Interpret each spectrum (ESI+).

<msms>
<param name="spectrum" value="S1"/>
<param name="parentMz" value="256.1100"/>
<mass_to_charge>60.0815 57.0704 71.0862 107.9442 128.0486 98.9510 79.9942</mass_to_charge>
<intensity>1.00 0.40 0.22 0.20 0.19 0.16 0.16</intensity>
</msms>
Tentative composition C13H19ClNO2+. This scan alone may not settle the call. Retention time: 7.1 min.
Assigned peaks: 128.0486: C9H6N+ | 71.0862: C5H11+ | 60.0815: C3H10N+ | 57.0704: C4H9+
Possible structures for C13H18ClNO2 [M+H]+ (probability): 0.24 N-(4-chloro-2-ethoxyphenyl)-2,2-dimethylpropanamide, CCOc1cc(Cl)ccc1NC(=O)C(C)(C)C | 0.76 not listed

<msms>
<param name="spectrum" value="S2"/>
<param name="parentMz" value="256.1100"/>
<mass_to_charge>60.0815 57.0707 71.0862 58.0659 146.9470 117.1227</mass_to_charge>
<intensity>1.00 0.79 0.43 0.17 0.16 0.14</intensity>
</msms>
Tentative composition C13H19ClNO2+. This scan alone may not settle the call. Retention time: 7.0 min.
Assigned peaks: 71.0862: C5H11+ | 60.0815: C3H10N+ | 58.0659: C3H8N+ | 57.0707: C4H9+
Possible structures for C13H18ClNO2 [M+H]+ (probability): 0.24 N-(4-chloro-2-ethoxyphenyl)-2,2-dimethylpropanamide, CCOc1cc(Cl)ccc1NC(=O)C(C)(C)C | 0.76 not listed

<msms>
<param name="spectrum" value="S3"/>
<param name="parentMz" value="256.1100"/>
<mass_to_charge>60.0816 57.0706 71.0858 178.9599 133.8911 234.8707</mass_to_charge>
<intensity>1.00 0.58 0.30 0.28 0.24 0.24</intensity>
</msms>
Tentative composition C13H19ClNO2+. This scan alone may not settle the call. Retention time: 7.1 min.
Assigned peaks: 71.0858: C5H11+ | 60.0816: C3H10N+ | 57.0706: C4H9+
Possible structures for C13H18ClNO2 [M+H]+ (probability): 0.24 N-(4-chloro-2-ethoxyphenyl)-2,2-dimethylpropanamide, CCOc1cc(Cl)ccc1NC(=O)C(C)(C)C | 0.76 not listed

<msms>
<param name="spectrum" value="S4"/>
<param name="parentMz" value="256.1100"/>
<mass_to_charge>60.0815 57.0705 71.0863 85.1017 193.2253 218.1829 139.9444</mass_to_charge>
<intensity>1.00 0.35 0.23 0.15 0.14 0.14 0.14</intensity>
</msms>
Tentative composition C13H19ClNO2+. This scan alone may not settle the call. Retention time: 7.0 min.
Assigned peaks: 85.1017: C6H13+ | 71.0863: C5H11+ | 60.0815: C3H10N+ | 57.0705: C4H9+
Possible structures for C13H18ClNO2 [M+H]+ (probability): 0.24 N-(4-chloro-2-ethoxyphenyl)-2,2-dimethylpropanamide, CCOc1cc(Cl)ccc1NC(=O)C(C)(C)C | 0.76 not listed

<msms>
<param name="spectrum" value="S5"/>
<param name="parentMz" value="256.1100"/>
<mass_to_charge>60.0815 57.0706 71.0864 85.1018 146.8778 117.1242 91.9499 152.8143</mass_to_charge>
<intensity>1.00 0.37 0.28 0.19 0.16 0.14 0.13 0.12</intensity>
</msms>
Tentative composition C13H19ClNO2+. This scan alone may not settle the call. Retention time: 7.0 min.
Assigned peaks: 85.1018: C6H13+ | 71.0864: C5H11+ | 60.0815: C3H10N+ | 57.0706: C4H9+
Possible structures for C13H18ClNO2 [M+H]+ (probability): 0.24 N-(4-chloro-2-ethoxyphenyl)-2,2-dimethylpropanamide, CCOc1cc(Cl)ccc1NC(=O)C(C)(C)C | 0.76 not listed

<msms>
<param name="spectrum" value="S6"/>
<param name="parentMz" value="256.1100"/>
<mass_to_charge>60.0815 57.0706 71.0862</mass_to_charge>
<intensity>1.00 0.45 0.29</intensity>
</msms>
Tentative composition C13H19ClNO2+. This scan alone may not settle the call. Retention time: 7.0 min.
Assigned peaks: 71.0862: C5H11+ | 60.0815: C3H10N+ | 57.0706: C4H9+
Possible structures for C13H18ClNO2 [M+H]+ (probability): 0.24 N-(4-chloro-2-ethoxyphenyl)-2,2-dimethylpropanamide, CCOc1cc(Cl)ccc1NC(=O)C(C)(C)C | 0.76 not listed

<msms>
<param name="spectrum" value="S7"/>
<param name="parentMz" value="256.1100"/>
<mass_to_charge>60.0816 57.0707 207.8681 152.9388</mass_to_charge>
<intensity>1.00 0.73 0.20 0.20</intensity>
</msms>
Tentative composition C13H19ClNO2+. Retention time: 7.1 min.
Assigned peaks: 60.0816: C3H10N+ | 57.0707: C4H9+
Possible structures for C13H18ClNO2 [M+H]+ (probability): 0.24 N-(4-chloro-2-ethoxyphenyl)-2,2-dimethylpropanamide, CCOc1cc(Cl)ccc1NC(=O)C(C)(C)C | 0.76 not listed

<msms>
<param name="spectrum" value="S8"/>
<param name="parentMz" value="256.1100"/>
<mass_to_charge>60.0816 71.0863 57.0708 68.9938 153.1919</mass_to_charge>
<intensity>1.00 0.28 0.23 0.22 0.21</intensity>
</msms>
Tentative composition C13H19ClNO2+. This scan alone may not settle the call. Retention time: 7.1 min.
Assigned peaks: 71.0863: C5H11+ | 60.0816: C3H10N+ | 57.0708: C4H9+
Possible structures for C13H18ClNO2 [M+H]+ (probability): 0.24 N-(4-chloro-2-ethoxyphenyl)-2,2-dimethylpropanamide, CCOc1cc(Cl)ccc1NC(=O)C(C)(C)C | 0.76 not listed

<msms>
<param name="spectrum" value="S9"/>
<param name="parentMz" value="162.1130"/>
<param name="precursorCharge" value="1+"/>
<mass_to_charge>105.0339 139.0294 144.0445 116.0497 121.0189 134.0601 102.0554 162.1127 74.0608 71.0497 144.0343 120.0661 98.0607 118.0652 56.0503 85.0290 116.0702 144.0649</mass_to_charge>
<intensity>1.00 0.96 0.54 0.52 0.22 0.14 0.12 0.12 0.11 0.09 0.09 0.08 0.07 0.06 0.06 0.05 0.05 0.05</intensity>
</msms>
Tentative composition C7H16NO3+. Retention time: 6.0 min.

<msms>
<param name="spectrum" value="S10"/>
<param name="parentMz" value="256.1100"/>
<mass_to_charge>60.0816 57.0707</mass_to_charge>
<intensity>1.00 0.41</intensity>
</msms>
Ion C13H19ClNO2+, likely [M+H]+ of C13H18ClNO2; structure open. This scan alone may not settle the call. Retention time: 7.1 min.
Assigned peaks: 60.0816: C3H10N+ | 57.0707: C4H9+

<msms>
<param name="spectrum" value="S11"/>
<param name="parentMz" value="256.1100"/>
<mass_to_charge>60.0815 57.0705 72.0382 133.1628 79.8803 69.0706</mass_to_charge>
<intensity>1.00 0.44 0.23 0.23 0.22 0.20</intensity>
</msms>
Tentative composition C13H19ClNO2+. This scan alone may not settle the call. Retention time: 7.1 min.
Assigned peaks: 69.0706: C5H9+ | 60.0815: C3H10N+ | 57.0705: C4H9+
Possible structures for C13H18ClNO2 [M+H]+ (probability): 0.24 N-(4-chloro-2-ethoxyphenyl)-2,2-dimethylpropanamide, CCOc1cc(Cl)ccc1NC(=O)C(C)(C)C | 0.76 not listed

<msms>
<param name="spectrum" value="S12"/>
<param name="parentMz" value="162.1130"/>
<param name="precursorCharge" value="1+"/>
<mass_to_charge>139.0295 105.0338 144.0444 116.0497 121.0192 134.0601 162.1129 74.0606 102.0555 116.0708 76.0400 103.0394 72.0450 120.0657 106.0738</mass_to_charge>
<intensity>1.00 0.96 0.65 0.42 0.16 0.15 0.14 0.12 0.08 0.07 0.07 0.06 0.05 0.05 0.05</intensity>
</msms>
Tentative composition C7H16NO3+. Another ion of the same compound would help confirm this. Retention time: 5.9 min.

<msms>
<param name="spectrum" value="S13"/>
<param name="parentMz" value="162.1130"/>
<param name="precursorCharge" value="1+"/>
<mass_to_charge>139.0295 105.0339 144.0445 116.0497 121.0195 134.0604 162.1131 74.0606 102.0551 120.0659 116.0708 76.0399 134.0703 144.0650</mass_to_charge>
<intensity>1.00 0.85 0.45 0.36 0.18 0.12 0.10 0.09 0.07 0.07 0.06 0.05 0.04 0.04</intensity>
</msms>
Tentative composition C7H16NO3+. Another ion of the same compound would help confirm this. Retention time: 5.9 min.

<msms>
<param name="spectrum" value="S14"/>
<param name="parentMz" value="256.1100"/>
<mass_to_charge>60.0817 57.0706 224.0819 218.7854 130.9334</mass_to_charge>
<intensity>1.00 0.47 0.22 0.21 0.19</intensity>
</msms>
Tentative composition C13H19ClNO2+. This scan alone may not settle the call. Retention time: 7.1 min.
Assigned peaks: 60.0817: C3H10N+ | 57.0706: C4H9+
Possible structures for C13H18ClNO2 [M+H]+ (probability): 0.24 N-(4-chloro-2-ethoxyphenyl)-2,2-dimethylpropanamide, CCOc1cc(Cl)ccc1NC(=O)C(C)(C)C | 0.76 not listed

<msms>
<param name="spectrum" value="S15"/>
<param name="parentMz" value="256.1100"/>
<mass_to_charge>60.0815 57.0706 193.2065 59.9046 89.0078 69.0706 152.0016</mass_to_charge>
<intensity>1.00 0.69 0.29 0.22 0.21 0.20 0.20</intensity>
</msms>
Tentative composition C13H19ClNO2+. This scan alone may not settle the call. Retention time: 7.1 min.
Assigned peaks: 152.0016: C8H5ClO+• | 69.0706: C5H9+ | 60.0815: C3H10N+ | 57.0706: C4H9+
Possible structures for C13H18ClNO2 [M+H]+ (probability): 0.24 N-(4-chloro-2-ethoxyphenyl)-2,2-dimethylpropanamide, CCOc1cc(Cl)ccc1NC(=O)C(C)(C)C | 0.76 not listed

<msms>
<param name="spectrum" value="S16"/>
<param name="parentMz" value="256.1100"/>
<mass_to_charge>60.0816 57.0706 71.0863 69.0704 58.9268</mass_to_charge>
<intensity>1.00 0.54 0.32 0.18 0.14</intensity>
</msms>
Tentative composition C13H19ClNO2+. This scan alone may not settle the call. Retention time: 7.0 min.
Assigned peaks: 71.0863: C5H11+ | 69.0704: C5H9+ | 60.0816: C3H10N+ | 57.0706: C4H9+
Possible structures for C13H18ClNO2 [M+H]+ (probability): 0.24 N-(4-chloro-2-ethoxyphenyl)-2,2-dimethylpropanamide, CCOc1cc(Cl)ccc1NC(=O)C(C)(C)C | 0.76 not listed

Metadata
Source given for the study: chemicals
Mass spectrometer: Q Exactive Plus
Preparation in this study: Compound spotted (50 uL, 10 uM), swabbed, extracted immediately in 50% ethanol; LC-MS on Q Exactive Plus, positive mode.
Sample metadata: setting: one swab; extract: 50% ethanol; material: skin swab extract; method: positive mode, Q Exactive Plus; treatment: carnitine spot, 10 uM
Data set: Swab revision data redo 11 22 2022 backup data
